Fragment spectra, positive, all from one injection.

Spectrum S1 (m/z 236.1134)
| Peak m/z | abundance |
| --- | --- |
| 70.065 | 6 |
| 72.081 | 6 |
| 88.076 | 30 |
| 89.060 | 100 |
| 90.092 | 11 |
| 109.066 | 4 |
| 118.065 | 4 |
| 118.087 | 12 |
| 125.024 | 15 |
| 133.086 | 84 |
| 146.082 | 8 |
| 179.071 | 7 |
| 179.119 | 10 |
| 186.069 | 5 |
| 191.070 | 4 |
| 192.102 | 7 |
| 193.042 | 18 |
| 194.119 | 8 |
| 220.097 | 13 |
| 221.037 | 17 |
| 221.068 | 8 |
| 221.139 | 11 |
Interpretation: Tentative composition C9H18NO6+. Confidence 0.90. Retention time: 9.3 min.
Peaks:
  70.065: C4H8N+ (C5H10O6 lost)
  72.081: C4H10N+ (C5H8O6 lost)
  88.076: C4H10NO+ (C5H8O5 lost)
  89.060: C4H9O2+ (C5H9NO4 lost)
  90.092: C4H12NO+ (C5H6O5 lost)
  118.087: C5H12NO2+ (C4H6O4 lost)
  125.024: C6H5O3+ (C3H13NO3 lost)
  133.086: C6H13O3+ (C3H5NO3 lost)
  146.082: C6H12NO3+ (C3H6O3 lost)

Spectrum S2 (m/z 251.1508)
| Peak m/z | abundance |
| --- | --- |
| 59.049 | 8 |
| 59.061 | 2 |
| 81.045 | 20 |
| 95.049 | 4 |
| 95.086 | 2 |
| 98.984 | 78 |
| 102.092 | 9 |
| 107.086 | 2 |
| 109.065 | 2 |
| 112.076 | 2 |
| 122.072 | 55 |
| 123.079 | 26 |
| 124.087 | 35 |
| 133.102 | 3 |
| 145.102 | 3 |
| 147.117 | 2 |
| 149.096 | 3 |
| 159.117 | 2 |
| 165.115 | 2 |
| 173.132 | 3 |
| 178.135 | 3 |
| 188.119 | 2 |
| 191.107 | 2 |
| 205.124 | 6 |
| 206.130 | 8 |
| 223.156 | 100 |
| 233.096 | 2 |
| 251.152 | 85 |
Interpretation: Neutral losses: CO to 223.156. Low-mass fragments fit 124.087 C6H10N3+, 122.072 C6H8N3+, 102.092 C5H12NO+, 81.045 C4H5N2+, 59.049 C3H7O+. Retention time: 9.4 min.

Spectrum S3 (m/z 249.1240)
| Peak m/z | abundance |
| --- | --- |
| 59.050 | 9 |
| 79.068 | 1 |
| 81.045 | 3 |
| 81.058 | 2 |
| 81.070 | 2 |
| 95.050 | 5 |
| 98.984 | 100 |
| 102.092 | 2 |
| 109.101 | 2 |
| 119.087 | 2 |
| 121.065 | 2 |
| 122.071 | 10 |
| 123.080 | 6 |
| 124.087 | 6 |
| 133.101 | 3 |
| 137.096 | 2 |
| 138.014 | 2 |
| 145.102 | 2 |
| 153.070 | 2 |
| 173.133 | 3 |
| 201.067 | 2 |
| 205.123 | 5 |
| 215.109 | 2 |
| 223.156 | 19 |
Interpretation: Tentative composition C13H17N2O3+. This spectrum alone may not be enough to confirm it. Much of the strong signal is not assigned to this ion. Retention time: 9.4 min.

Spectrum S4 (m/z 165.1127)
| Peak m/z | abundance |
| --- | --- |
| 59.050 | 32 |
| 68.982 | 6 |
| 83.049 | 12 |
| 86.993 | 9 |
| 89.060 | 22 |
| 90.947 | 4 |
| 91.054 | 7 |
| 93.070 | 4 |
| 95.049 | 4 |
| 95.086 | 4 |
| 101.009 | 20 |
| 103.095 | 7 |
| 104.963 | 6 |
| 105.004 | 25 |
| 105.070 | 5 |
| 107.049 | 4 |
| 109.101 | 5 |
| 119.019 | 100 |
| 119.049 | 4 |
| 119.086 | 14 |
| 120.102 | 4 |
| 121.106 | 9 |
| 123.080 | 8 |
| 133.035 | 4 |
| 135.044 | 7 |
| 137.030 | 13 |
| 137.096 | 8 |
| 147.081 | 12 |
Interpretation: Ion C7H17O4+, likely [M+H]+ of C7H16O4; structure open. Retention time: 9.3 min.

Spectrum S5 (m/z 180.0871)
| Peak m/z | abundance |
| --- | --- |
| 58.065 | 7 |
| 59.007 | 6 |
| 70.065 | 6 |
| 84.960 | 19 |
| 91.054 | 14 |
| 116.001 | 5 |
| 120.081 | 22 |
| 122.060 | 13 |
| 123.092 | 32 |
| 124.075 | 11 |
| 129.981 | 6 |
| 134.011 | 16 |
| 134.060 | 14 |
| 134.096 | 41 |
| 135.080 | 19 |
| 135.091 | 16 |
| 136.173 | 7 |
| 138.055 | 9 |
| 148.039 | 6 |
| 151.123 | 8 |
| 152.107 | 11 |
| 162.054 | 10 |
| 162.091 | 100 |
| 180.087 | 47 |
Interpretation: Low-mass fragments fit 70.065 C4H8N+, 58.065 C3H8N+. Retention time: 9.2 min.

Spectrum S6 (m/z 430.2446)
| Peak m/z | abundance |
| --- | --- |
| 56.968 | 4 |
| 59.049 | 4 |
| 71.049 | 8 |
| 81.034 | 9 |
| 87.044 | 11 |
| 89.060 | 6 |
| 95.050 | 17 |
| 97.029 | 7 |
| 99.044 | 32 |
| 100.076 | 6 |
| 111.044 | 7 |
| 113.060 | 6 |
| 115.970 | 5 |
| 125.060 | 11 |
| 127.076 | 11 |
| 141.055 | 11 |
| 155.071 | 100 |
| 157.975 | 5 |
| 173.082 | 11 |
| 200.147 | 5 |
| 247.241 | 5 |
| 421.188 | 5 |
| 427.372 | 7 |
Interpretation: Ranked ion formulas (unconfirmed): C21H36NO8+ (82% of fragment height). If C21H36NO8+: main product ions: 173.082 C8H13O4+, 155.071 C8H11O3+, 141.055 C7H9O3+, 127.076 C7H11O2+, 125.060 C7H9O2+, 113.060 C6H9O2+, 111.044 C6H7O2+, 99.044 C5H7O2+, 97.029 C5H5O2+, 95.050 C6H7O+, 89.060 C4H9O2+, 87.044 C4H7O2+, 81.034 C5H5O+, 71.049 C4H7O+, 59.049 C3H7O+. Retention time: 9.5 min.

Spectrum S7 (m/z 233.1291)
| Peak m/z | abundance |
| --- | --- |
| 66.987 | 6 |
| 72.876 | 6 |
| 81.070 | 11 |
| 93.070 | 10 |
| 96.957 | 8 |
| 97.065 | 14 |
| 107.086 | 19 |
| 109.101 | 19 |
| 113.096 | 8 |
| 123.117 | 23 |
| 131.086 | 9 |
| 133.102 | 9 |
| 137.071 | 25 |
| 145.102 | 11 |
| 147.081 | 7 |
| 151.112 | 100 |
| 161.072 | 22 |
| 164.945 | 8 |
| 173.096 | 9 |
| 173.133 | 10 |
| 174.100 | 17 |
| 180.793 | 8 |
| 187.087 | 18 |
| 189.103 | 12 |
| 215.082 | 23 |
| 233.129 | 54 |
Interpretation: Ranked ion formulas (unconfirmed): C13H17N2O2+ (82% of fragment height). The first would be C13H16N2O2 as [M+H]+. If C13H17N2O2+: peaks explained: 189.103 C11H13N2O+, 187.087 C11H11N2O+, 173.096 C12H13O+, 161.072 C9H9N2O+, 151.112 C10H15O+, 147.081 C10H11O+, 145.102 C11H13+, 137.071 C7H9N2O+, 133.102 C10H13+, 131.086 C10H11+, 123.117 C9H15+, 113.096 C7H13O+, 109.101 C8H13+, 107.086 C8H11+, 97.065 C6H9O+, 93.070 C7H9+, 81.070 C6H9+. Neutral losses: C2H6O to 187.087. Retention time: 9.4 min.

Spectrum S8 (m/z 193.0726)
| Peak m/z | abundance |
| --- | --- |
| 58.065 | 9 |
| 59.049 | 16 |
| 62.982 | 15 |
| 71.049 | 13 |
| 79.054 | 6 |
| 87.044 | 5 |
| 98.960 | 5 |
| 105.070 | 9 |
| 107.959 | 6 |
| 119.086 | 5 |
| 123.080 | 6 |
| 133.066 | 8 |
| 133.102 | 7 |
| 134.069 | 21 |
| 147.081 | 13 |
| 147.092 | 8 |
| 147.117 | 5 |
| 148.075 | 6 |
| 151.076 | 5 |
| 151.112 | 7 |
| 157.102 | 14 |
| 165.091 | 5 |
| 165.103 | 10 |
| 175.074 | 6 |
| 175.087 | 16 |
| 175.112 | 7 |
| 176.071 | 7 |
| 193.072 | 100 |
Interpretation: Low-mass fragments fit 119.086 C9H11+, 87.044 C4H7O2+, 71.049 C4H7O+, 59.049 C3H7O+, 58.065 C3H8N+. Retention time: 9.3 min.

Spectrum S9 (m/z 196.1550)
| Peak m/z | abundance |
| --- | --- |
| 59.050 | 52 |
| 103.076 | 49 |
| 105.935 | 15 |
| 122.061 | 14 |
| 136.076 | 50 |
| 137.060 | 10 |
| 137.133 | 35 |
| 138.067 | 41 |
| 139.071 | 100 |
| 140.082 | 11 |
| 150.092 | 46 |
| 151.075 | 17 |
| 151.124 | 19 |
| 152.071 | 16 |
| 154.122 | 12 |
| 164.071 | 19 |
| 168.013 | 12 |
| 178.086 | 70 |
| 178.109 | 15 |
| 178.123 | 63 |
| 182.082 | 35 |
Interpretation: Ion formula C8H22NO4+; adduct and structure open. Retention time: 9.5 min.

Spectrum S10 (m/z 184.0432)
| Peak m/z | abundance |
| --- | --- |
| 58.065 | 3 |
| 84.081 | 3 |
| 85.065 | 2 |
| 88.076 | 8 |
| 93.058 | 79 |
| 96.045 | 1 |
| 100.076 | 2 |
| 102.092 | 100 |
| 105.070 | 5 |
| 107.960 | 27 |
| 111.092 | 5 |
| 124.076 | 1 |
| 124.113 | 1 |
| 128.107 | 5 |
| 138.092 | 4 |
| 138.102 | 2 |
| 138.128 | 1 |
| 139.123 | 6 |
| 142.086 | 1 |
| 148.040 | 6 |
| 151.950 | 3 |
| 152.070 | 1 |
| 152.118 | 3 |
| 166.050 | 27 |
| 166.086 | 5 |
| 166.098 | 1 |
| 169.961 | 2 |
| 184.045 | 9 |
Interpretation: Unknown. Retention time: 9.1 min.

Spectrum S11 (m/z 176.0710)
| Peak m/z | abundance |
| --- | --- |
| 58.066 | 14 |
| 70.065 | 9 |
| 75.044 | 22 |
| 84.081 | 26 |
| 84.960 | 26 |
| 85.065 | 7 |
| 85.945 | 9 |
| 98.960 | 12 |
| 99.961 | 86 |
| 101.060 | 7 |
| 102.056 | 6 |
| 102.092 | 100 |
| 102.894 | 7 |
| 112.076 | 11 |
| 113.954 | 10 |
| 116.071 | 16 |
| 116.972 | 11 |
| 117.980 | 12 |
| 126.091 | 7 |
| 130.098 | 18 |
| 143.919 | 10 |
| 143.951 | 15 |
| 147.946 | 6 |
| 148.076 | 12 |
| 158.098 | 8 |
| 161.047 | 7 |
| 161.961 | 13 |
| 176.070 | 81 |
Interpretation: Tentative composition C10H10NO2+. This spectrum alone may not be enough to confirm it. Retention time: 9.6 min.

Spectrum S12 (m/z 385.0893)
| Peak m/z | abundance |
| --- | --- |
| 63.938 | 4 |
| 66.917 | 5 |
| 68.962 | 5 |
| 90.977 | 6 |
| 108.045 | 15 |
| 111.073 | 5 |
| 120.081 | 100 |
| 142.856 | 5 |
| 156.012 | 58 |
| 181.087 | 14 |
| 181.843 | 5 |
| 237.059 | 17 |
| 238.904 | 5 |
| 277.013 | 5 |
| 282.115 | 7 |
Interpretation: Tentative composition C16H21N2O5S2+. Confidence 0.64. Retention time: 9.2 min.
Peaks:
  108.045: C6H6NO+
  120.081: C8H10N+
  156.012: C6H6NO2S+
  181.087: C10H13O3+
  237.059: C12H13O3S+ (C4H8N2O2S lost)
Candidates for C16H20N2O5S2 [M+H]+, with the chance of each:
  4-[2-[2-(4-aminophenyl)sulfonylethoxy]ethylsulfonyl]aniline, Nc1ccc(S(=O)(=O)CCOCCS(=O)(=O)c2ccc(N)cc2)cc1: 0.46
  not listed: 0.54

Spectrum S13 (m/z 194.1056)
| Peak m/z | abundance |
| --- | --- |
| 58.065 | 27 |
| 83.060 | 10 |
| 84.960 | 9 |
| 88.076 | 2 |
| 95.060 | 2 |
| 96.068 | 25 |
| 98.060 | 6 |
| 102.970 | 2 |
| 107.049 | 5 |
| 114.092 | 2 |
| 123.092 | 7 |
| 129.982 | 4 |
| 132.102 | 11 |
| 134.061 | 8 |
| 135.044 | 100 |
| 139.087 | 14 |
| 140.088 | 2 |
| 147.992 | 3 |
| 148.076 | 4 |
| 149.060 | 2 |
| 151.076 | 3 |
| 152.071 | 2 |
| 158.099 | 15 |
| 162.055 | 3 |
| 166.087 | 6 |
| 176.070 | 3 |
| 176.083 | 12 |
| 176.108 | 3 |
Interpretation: Low-mass fragments fit 139.087 C7H11N2O+, 123.092 C7H11N2+, 83.060 C4H7N2+, 58.065 C3H8N+. Retention time: 9.1 min.

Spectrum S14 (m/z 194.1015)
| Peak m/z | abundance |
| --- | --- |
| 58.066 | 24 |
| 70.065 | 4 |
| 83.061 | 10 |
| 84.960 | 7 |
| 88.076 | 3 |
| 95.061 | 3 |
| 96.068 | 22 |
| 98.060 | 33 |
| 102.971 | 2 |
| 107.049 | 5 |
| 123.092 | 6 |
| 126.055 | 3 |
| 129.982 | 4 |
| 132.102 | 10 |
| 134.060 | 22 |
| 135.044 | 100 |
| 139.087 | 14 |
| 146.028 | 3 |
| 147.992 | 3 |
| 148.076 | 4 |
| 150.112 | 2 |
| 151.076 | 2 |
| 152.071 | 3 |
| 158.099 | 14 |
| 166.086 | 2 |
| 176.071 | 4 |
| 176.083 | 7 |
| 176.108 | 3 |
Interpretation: Low-mass fragments fit 132.102 C6H14NO2+, 83.061 C4H7N2+, 58.066 C3H8N+. Retention time: 9.1 min.

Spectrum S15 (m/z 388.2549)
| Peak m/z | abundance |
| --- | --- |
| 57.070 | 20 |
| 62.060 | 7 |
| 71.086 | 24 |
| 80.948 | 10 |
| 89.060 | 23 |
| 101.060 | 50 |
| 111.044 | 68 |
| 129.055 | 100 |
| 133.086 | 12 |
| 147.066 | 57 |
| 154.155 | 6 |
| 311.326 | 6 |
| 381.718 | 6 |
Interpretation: Reads as magnesium adduct ion (MgC18H38NO6+). Confidence 0.58. Retention time: 9.4 min.

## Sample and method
MS platform: Q Exactive
Preparation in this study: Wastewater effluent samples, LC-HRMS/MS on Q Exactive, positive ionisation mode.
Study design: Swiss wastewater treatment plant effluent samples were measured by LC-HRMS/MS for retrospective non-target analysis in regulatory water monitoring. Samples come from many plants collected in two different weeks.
Material: wastewater effluent
Method: positive mode LC-MS/MS Q Exactive
Title: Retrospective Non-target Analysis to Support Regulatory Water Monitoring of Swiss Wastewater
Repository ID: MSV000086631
